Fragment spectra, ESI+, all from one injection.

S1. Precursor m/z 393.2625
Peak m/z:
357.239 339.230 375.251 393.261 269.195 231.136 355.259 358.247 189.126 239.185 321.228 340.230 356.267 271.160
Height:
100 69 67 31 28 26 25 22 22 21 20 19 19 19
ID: C23H37O5+; most likely C23H36O5 as [M+H]+. No structure assigned. Elutes at 4.4 min.

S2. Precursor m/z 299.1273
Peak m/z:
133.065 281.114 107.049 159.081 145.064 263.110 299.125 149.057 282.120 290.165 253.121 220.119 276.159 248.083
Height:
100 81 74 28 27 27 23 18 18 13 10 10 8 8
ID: [M+H]+ of C18H18O4; best candidate, uncertain: Enterolactone, O=C1OCC(Cc2cccc(O)c2)C1Cc1cccc(O)c1. Class: Furanoid lignans. Confidence 0.58. Elutes at 4.5 min.
Possible structures for C18H18O4 [M+H]+ (probability): 0.58 Enterolactone, O=C1OCC(Cc2cccc(O)c2)C1Cc1cccc(O)c1; 0.05 3,4-bis[(4-hydroxyphenyl)methyl]oxolan-2-one, O=C1OCC(Cc2ccc(O)cc2)C1Cc1ccc(O)cc1; 0.37 none of these
Peak assignments: m/z 299.125 precursor; m/z 253.121 C17H17O2+; m/z 145.064 C10H9O+; m/z 133.065 C9H9O+; m/z 107.049 C7H7O+

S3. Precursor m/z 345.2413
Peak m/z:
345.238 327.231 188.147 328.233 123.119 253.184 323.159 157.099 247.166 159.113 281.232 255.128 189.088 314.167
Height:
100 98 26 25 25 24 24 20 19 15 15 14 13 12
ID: Candidate ion formulas, none certain: C22H33O3+, score 0.53. Losses from the precursor: H2O to 327.231. Elutes at 4.4 min.

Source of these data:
Sample origin: Mus musculus
MS platform: maXis
Health: autism spectrum disorder model
Study: CalTech murine model autism study 1st set
Tags: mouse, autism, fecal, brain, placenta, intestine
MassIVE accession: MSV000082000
